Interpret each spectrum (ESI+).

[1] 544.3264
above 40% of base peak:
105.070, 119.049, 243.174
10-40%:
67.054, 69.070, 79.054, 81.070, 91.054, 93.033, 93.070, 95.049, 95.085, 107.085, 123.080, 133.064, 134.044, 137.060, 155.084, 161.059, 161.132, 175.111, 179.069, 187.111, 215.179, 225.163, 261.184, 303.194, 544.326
Tentative formulas, best first: C31H46NO7+, score 0.51. Under C31H46NO7+: peaks explained: 303.194 C19H27O3+, 261.184 C17H25O2+, 243.174 C17H23O+, 225.163 C17H21+, 215.179 C16H23+, 187.111 C13H15O+, 179.069 C10H11O3+, 175.111 C12H15O+, 161.132 C12H17+, 161.059 C10H9O2+, 155.084 C12H11+, 137.060 C8H9O2+, 134.044 C4H8NO4+, 133.064 C9H9O+, 123.080 C8H11O+, 119.049 C8H7O+, 107.085 C8H11+, 105.070 C8H9+, 95.085 C7H11+, 95.049 C6H7O+, 93.070 C7H9+, 93.033 C6H5O+, 91.054 C7H7+, 81.070 C6H9+, 79.054 C6H7+, 69.070 C5H9+, 67.054 C5H7+. Observed at 7.4 min.

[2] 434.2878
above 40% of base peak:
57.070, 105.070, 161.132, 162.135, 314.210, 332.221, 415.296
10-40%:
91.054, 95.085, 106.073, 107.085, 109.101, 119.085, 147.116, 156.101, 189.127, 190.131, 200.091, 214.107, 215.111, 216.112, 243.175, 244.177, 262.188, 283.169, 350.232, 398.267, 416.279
Likely formula C25H39NO5 ([M+H]+, ion C25H40NO5+). Observed at 7.4 min.
Peaks:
- m/z 57.070 C4H9+
- m/z 91.054 C7H7+
- m/z 95.085 C7H11+
- m/z 105.070 C8H9+
- m/z 107.085 C8H11+
- m/z 109.101 C8H13+
- m/z 119.085 C9H11+
- m/z 147.116 C11H15+
- m/z 156.101 C8H14NO2+
- m/z 161.132 C12H17+
- m/z 189.127 C13H17O+
- m/z 200.091 C9H14NO4+
- m/z 214.107 C10H16NO4+
- m/z 243.175 C17H23O+
- m/z 314.210 C20H28NO2+
- m/z 332.221 C20H30NO3+
- m/z 350.232 C20H32NO4+ (loss of C5H8O)
- m/z 398.267 C25H36NO3+ (loss of 2 H2O)
- m/z 416.279 C25H38NO4+ (loss of H2O)

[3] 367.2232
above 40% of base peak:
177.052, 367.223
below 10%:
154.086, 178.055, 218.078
Tentative composition C22H32NaO3+. Likely class: Prenol lipids. Observed at 7.4 min.
Peaks:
- m/z 177.052 C8H10NaO3+
- m/z 367.223 C22H32NaO3+ precursor
Chance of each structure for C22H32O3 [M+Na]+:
- Tricycloalternarene 4a, COC1CCC(=O)C2=C1OC1(C)CC=C(C(C)CCC=C(C)C)C1C2, p=0.19
- Tricycloalternarene 4b, COC1CCC2=C(CC3C(C(C)CCC=C(C)C)=CCC3(C)O2)C1=O, p=0.16
- something else, p=0.65

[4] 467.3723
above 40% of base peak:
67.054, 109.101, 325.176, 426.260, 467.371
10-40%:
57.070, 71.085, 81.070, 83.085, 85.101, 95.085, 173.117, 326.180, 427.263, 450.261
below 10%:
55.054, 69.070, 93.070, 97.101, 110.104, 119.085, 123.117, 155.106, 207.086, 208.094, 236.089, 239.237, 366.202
Tentative composition C28H51O5+. A better scan would help confirm this. Observed at 7.4 min.
Peaks:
- m/z 57.070 C4H9+
- m/z 67.054 C5H7+
- m/z 69.070 C5H9+
- m/z 71.085 C5H11+
- m/z 81.070 C6H9+
- m/z 83.085 C6H11+
- m/z 85.101 C6H13+
- m/z 95.085 C7H11+
- m/z 97.101 C7H13+
- m/z 109.101 C8H13+
- m/z 119.085 C9H11+
- m/z 123.117 C9H15+
- m/z 155.106 C9H15O2+
- m/z 173.117 C9H17O3+
- m/z 239.237 C16H31O+
- m/z 467.371 C28H51O5+ precursor

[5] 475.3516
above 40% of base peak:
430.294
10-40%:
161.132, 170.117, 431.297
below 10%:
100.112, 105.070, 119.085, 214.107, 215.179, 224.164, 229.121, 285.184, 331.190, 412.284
Tentative composition C28H47N2O4+. Observed at 7.4 min.
Peaks:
- m/z 161.132 C12H17+
- m/z 170.117 C9H16NO2+
- m/z 214.107 C10H16NO4+
- m/z 430.294 C26H40NO4+ (loss of C2H7N)

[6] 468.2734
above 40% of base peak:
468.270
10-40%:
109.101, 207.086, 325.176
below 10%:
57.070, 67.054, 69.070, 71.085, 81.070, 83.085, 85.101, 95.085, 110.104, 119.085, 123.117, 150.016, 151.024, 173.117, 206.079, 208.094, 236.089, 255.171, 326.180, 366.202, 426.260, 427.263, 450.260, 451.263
By mass alone: 173.117 C9H17O3+, 123.117 C9H15+, 119.085 C9H11+, 109.101 C8H13+, 95.085 C7H11+, 85.101 C6H13+, 83.085 C6H11+, 81.070 C6H9+, 71.085 C5H11+, 69.070 C5H9+, 67.054 C5H7+, 57.070 C4H9+. Observed at 7.4 min.

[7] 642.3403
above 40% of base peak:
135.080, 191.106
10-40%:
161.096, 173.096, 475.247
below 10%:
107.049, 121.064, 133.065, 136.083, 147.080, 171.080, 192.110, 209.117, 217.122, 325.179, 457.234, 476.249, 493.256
Tentatively CC(C)(c1ccc(OCC(O)COc2ccc(C(C)(C)c3ccc(OCC4CO4)cc3)cc2)cc1)c1ccc(OCC2CO2)cc1 (C39H44O7, [M+NH4]+). Observed at 7.4 min.
Peaks:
- m/z 107.049 C7H7O+
- m/z 135.080 C9H11O+
- m/z 161.096 C11H13O+
- m/z 173.096 C12H13O+
- m/z 191.106 C12H15O2+
- m/z 209.117 C12H17O3+
- m/z 325.179 C21H25O3+
- m/z 475.247 C30H35O5+
Chance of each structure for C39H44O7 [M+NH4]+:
- CC(C)(c1ccc(OCC(O)COc2ccc(C(C)(C)c3ccc(OCC4CO4)cc3)cc2)cc1)c1ccc(OCC2CO2)cc1, p=0.70
- something else, p=0.30

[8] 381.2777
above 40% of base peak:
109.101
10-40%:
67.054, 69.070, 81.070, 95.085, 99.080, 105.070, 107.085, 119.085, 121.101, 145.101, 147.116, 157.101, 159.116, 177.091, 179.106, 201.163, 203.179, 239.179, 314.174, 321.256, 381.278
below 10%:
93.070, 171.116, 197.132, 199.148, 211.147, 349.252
Likely formula C26H40O4 ([M+H-2H2O]+, ion C26H37O2+). Observed at 7.5 min.
Peaks:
- m/z 67.054 C5H7+
- m/z 69.070 C5H9+
- m/z 81.070 C6H9+
- m/z 93.070 C7H9+
- m/z 95.085 C7H11+
- m/z 99.080 C6H11O+
- m/z 105.070 C8H9+
- m/z 107.085 C8H11+
- m/z 109.101 C8H13+
- m/z 119.085 C9H11+
- m/z 121.101 C9H13+
- m/z 145.101 C11H13+
- m/z 147.116 C11H15+
- m/z 157.101 C12H13+
- m/z 159.116 C12H15+
- m/z 171.116 C13H15+
- m/z 177.091 C11H13O2+
- m/z 179.106 C11H15O2+
- m/z 197.132 C15H17+
- m/z 199.148 C15H19+
- m/z 201.163 C15H21+
- m/z 203.179 C15H23+
- m/z 211.147 C16H19+
- m/z 239.179 C18H23+
- m/z 321.256 C24H33+ (loss of C2H4O2)
- m/z 349.252 C25H33O+ (loss of CH4O)
- m/z 381.278 C26H37O2+ precursor
Chance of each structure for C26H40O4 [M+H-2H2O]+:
- COC1CC2C(C)(CCC23OC(C=C(C)C)CC3C)CC2C3C1=COC3CC2(C)O, p=0.11
- something else, p=0.89

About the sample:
Source: Alternaria
Mass spectrometer: Q Exactive
Time: 3 weeks
Material: fungal culture extract
Method: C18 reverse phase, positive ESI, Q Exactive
Extract: ethyl acetate
Title: Chemical and Genetic Fungal Diversity
